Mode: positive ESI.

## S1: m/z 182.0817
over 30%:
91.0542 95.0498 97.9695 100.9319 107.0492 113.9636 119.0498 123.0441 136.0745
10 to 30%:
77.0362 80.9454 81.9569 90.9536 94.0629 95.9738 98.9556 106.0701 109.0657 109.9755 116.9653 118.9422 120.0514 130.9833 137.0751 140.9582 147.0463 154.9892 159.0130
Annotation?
Likely formula C9H11NO3 ([M+H]+, ion C9H12NO3+). Some main peaks are unassigned, so the spectrum may be mixed. Eluted at 23 s.

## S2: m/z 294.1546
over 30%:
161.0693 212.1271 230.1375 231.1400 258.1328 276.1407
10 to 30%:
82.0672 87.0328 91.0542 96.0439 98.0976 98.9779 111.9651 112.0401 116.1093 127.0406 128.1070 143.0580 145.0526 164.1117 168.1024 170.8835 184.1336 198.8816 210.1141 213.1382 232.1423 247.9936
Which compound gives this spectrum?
Tentatively CC(C)CC(NC(C=O)C(O)C(O)C(O)CO)C(=O)O or a related isomer (C12H23NO7, [M+H]+). Eluted at 24 s.
Peak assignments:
- 91.0542 C7H7+
- 96.0439 C5H6NO+
- 98.0976 C6H12N+
- 112.0401 C5H6NO2+
- 127.0406 C6H7O3+
- 128.1070 C7H14NO+
- 168.1024 C9H14NO2+
- 184.1336 C10H18NO2+
- 210.1141 C11H16NO3+
- 212.1271 C11H18NO3+
- 230.1375 C11H20NO4+
- 258.1328 C12H20NO5+
Possible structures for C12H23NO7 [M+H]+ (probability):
- CC(C)CC(NC(C=O)C(O)C(O)C(O)CO)C(=O)O, p=21%
- none of these, p=79%

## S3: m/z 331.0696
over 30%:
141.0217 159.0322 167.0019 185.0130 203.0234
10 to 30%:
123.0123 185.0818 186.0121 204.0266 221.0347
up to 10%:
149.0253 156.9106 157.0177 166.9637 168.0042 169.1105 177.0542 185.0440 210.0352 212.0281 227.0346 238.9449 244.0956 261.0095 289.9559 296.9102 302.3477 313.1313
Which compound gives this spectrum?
Reads as metal adduct ion. Eluted at 52 s.

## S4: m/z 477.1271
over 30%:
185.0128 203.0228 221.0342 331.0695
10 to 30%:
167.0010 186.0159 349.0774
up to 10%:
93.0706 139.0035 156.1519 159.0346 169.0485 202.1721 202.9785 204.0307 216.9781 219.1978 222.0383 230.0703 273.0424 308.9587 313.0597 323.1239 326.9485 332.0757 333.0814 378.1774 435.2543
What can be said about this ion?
Reads as metal adduct ion. Eluted at 52 s.

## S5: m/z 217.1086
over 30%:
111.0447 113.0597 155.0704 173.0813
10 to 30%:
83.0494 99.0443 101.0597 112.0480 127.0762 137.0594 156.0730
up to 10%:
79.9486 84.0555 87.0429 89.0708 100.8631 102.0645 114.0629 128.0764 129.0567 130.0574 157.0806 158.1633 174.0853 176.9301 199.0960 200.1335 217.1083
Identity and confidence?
Tentatively Lactone G (AA-DEG), O=C1CCCCC(=O)OCCOCCO1 or a related isomer (C10H16O5, [M+H]+). Eluted at 150 s.
Peak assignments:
- 83.0494 C5H7O+
- 87.0429 C4H7O2+
- 99.0443 C5H7O2+
- 101.0597 C5H9O2+
- 111.0447 C6H7O2+
- 113.0597 C6H9O2+
- 127.0762 C7H11O2+
- 129.0567 C6H9O3+
- 137.0594 C8H9O2+
- 155.0704 C8H11O3+
- 173.0813 C8H13O4+
- 217.1083 precursor
Possible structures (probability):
- Lactone G (AA-DEG), O=C1CCCCC(=O)OCCOCCO1 as [M+H]+, p=16%
- bis(2-hydroxyethyl) hexanedioate, O=C(CCCCC(=O)OCCO)OCCO as [M+H-H2O]+, p=16%
- none of these, p=68%

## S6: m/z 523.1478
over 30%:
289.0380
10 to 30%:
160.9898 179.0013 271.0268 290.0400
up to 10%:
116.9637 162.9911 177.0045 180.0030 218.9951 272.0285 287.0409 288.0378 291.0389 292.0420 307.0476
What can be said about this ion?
Formula candidates: C22H27N4O9S+ (100% of fragment height). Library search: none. Eluted at 153 s.

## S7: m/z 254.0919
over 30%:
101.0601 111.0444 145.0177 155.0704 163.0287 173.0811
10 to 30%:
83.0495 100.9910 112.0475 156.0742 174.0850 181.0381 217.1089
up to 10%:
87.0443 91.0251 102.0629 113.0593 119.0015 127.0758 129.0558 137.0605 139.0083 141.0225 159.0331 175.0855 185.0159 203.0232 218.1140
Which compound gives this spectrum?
Precursor loses C3H9NO2 to 163.0287. Low-mass fragments fit 87.0443 C4H7O2+. No confident formula. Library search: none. Eluted at 154 s.

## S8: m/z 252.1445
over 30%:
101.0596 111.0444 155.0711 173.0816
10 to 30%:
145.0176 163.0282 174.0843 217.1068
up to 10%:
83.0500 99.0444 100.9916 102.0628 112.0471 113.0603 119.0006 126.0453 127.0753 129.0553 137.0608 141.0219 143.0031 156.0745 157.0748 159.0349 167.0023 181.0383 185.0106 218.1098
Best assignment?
[M+NH4]+ of C10H18O6; best candidate, uncertain: 6-[2-(2-hydroxyethoxy)ethoxy]-6-oxohexanoic acid, O=C(O)CCCCC(=O)OCCOCCO. Eluted at 157 s.
Peak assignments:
- 83.0500 C5H7O+
- 99.0444 C5H7O2+
- 101.0596 C5H9O2+
- 111.0444 C6H7O2+
- 113.0603 C6H9O2+
- 127.0753 C7H11O2+
- 129.0553 C6H9O3+
- 155.0711 C8H11O3+
- 173.0816 C8H13O4+
- 217.1068 C10H17O5+
Possible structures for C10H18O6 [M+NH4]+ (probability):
- 6-[2-(2-hydroxyethoxy)ethoxy]-6-oxohexanoic acid, O=C(O)CCCCC(=O)OCCOCCO, p=59%
- bis(2-hydroxyethyl) hexanedioate, O=C(CCCCC(=O)OCCO)OCCO, p=15%
- none of these, p=26%

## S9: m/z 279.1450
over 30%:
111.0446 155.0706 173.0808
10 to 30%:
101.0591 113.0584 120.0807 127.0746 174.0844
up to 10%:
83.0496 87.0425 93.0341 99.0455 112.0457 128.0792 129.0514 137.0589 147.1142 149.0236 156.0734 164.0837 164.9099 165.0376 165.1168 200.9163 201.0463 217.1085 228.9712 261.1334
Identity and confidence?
Formula candidates: C13H19N4O3+ (82% of fragment height). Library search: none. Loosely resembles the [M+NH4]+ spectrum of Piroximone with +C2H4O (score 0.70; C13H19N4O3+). Eluted at 170 s.

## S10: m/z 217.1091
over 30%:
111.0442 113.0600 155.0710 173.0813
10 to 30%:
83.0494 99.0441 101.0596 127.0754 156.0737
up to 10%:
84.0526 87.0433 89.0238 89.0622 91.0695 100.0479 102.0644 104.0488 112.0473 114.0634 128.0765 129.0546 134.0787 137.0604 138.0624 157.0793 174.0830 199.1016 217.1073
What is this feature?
[M+H]+ of C10H16O5; best candidate, uncertain: Lactone G (AA-DEG), O=C1CCCCC(=O)OCCOCCO1. A better scan would help confirm this. Eluted at 185 s.
Peak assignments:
- 83.0494 C5H7O+
- 99.0441 C5H7O2+
- 101.0596 C5H9O2+
- 111.0442 C6H7O2+
- 113.0600 C6H9O2+
- 127.0754 C7H11O2+
- 129.0546 C6H9O3+
- 137.0604 C8H9O2+
- 155.0710 C8H11O3+
- 173.0813 C8H13O4+
- 217.1073 precursor
Possible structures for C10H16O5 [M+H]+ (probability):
- Lactone G (AA-DEG), O=C1CCCCC(=O)OCCOCCO1, p=58%
- none of these, p=42%

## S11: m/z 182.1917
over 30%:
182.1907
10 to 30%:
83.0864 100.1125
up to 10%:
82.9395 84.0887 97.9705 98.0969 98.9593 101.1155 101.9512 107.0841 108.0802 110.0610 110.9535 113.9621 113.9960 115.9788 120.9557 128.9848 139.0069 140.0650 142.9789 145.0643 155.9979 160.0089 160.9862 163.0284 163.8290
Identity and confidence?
Ion formula probably C12H24N+. Eluted at 194 s.
Peak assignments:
- 83.0864 C6H11+
- 98.0969 C6H12N+
- 100.1125 C6H14N+
- 182.1907 precursor

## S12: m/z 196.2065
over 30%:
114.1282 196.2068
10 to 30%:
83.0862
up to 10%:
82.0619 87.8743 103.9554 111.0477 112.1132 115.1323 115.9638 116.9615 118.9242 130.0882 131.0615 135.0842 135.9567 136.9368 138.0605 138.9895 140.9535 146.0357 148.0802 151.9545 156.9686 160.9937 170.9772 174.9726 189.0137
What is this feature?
Likely N,N-Dicyclohexylmethylamine, CN(C1CCCCC1)C1CCCCC1 (C13H25N, [M+H]+). Eluted at 194 s.
Peak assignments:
- 83.0862 C6H11+
- 112.1132 C7H14N+
- 114.1282 C7H16N+
- 196.2068 precursor
Possible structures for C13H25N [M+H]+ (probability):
- N,N-Dicyclohexylmethylamine, CN(C1CCCCC1)C1CCCCC1, p=84%
- none of these, p=16%

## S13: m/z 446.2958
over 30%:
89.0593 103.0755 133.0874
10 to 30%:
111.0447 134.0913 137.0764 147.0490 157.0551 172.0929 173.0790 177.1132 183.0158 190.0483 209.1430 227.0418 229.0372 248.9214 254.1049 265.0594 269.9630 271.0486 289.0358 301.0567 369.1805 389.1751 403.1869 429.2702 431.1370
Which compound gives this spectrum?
Ion formula probably C19H44NO10+. Eluted at 198 s.

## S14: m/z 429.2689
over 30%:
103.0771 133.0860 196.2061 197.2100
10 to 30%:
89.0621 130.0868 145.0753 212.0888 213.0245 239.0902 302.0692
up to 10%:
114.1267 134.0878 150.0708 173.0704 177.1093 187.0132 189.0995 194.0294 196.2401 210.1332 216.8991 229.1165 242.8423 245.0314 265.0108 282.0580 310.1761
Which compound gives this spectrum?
The ion is C19H41O10+. Another ion of the same compound would help confirm this. Some main peaks are unassigned, so the spectrum may be mixed. Eluted at 198 s.

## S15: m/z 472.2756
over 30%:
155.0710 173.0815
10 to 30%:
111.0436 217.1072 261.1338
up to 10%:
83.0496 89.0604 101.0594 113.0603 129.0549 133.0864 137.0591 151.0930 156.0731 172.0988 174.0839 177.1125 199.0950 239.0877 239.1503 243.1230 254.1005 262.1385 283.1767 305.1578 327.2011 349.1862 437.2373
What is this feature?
Tentatively O=C(O)CCCCC(=O)OCCOCCOCCOCCOCCOCCOCCO or a related isomer (C20H38O11, [M+NH4]+). Eluted at 212 s.
Peak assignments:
- 89.0604 C4H9O2+
- 101.0594 C5H9O2+
- 111.0436 C6H7O2+
- 133.0864 C6H13O3+
- 137.0591 C8H9O2+
- 155.0710 C8H11O3+
- 172.0988 C8H14NO3+
- 173.0815 C8H13O4+
- 177.1125 C8H17O4+
- 199.0950 C10H15O4+
- 217.1072 C10H17O5+
- 437.2373 C20H37O10+
Possible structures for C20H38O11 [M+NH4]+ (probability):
- O=C(O)CCCCC(=O)OCCOCCOCCOCCOCCOCCOCCO, p=42%
- none of these, p=58%

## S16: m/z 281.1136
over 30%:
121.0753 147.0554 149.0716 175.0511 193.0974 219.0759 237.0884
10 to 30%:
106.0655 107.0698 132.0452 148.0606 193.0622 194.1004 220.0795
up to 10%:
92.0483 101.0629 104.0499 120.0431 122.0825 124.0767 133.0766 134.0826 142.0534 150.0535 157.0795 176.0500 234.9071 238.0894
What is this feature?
Likely formula C13H16N2O5 ([M+H]+, ion C13H17N2O5+). Eluted at 212 s.
Peak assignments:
- 92.0483 C6H6N+
- 104.0499 C7H6N+
- 106.0655 C7H8N+
- 107.0698 C4H11O3+
- 120.0431 C7H6NO+
- 121.0753 C7H9N2+
- 122.0825 C4H12NO3+
- 124.0767 C7H10NO+
- 132.0452 C8H6NO+
- 133.0766 C8H9N2+
- 134.0826 C5H12NO3+
- 147.0554 C8H7N2O+
- 149.0716 C8H9N2O+
- 150.0535 C8H8NO2+
- 175.0511 C9H7N2O2+
- 193.0622 C9H9N2O3+
- 193.0974 C10H13N2O2+
- 219.0759 C11H11N2O3+
- 237.0884 C11H13N2O4+
Possible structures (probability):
- Cc1ccc(NC(=O)OCCO)cc1NC(=O)OCCO as [M+H-H2O]+, p=11%
- C=COC(=O)Nc1cc(NC(=O)OCCO)ccc1C as [M+H]+ (in silico), p=3%
- none of these, p=86%

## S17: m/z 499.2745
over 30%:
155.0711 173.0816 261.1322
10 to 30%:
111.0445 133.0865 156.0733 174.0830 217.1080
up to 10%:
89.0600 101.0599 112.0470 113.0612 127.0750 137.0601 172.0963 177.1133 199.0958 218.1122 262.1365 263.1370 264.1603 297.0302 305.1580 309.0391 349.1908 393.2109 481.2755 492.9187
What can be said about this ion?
Tentatively O=C(O)CCCCC(=O)OCCOCCOCCOCCOCCOCCOCCOCCO or a related isomer (C22H42O12, [M+H]+). Eluted at 217 s.
Peak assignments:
- 89.0600 C4H9O2+
- 111.0445 C6H7O2+
- 127.0750 C7H11O2+
- 133.0865 C6H13O3+
- 137.0601 C8H9O2+
- 155.0711 C8H11O3+
- 173.0816 C8H13O4+
- 177.1133 C8H17O4+
- 199.0958 C10H15O4+
- 217.1080 C10H17O5+
- 261.1322 C12H21O6+
- 305.1580 C14H25O7+
- 393.2109 C18H33O9+
Possible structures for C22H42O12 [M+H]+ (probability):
- O=C(O)CCCCC(=O)OCCOCCOCCOCCOCCOCCOCCOCCO, p=40%
- O=C(CCCCC(=O)OCCOCCOCCOCCO)OCCOCCOCCOCCO, p=4%
- none of these, p=56%

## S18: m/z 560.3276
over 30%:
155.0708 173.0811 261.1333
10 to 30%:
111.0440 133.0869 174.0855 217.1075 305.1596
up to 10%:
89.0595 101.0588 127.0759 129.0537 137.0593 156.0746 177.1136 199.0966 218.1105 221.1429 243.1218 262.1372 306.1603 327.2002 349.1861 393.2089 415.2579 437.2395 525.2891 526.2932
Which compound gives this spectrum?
Tentatively O=C(O)CCCCC(=O)OCCOCCOCCOCCOCCOCCOCCOCCOCCO or a related isomer (C24H46O13, [M+NH4]+). Eluted at 221 s.
Peak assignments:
- 89.0595 C4H9O2+
- 111.0440 C6H7O2+
- 127.0759 C7H11O2+
- 133.0869 C6H13O3+
- 155.0708 C8H11O3+
- 173.0811 C8H13O4+
- 177.1136 C8H17O4+
- 199.0966 C10H15O4+
- 217.1075 C10H17O5+
- 261.1333 C12H21O6+
- 305.1596 C14H25O7+
- 525.2891 C24H45O12+
Possible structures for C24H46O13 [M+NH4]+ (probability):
- O=C(O)CCCCC(=O)OCCOCCOCCOCCOCCOCCOCCOCCOCCO, p=41%
- none of these, p=59%

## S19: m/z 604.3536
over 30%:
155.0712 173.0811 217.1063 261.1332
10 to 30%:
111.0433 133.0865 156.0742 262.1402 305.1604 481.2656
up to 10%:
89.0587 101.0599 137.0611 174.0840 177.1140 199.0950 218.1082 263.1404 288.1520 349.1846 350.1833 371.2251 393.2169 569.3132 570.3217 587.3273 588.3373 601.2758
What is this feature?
Tentatively O=C(O)CCCCC(=O)OCCOCCOCCOCCOCCOCCOCCOCCOCCOCCO or a related isomer (C26H50O14, [M+NH4]+). Eluted at 226 s.
Peak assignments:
- 89.0587 C4H9O2+
- 111.0433 C6H7O2+
- 133.0865 C6H13O3+
- 137.0611 C8H9O2+
- 155.0712 C8H11O3+
- 173.0811 C8H13O4+
- 177.1140 C8H17O4+
- 199.0950 C10H15O4+
- 217.1063 C10H17O5+
- 261.1332 C12H21O6+
- 305.1604 C14H25O7+
- 371.2251 C16H35O9+
- 569.3132 C26H49O13+
- 587.3273 C26H51O14+
Possible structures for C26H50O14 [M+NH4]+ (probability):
- O=C(O)CCCCC(=O)OCCOCCOCCOCCOCCOCCOCCOCCOCCOCCO, p=43%
- none of these, p=57%

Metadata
MS platform: maXis
Method: C18 reversed phase, positive mode, LC-MS/MS, maXis Impact
Run type: blank
Study: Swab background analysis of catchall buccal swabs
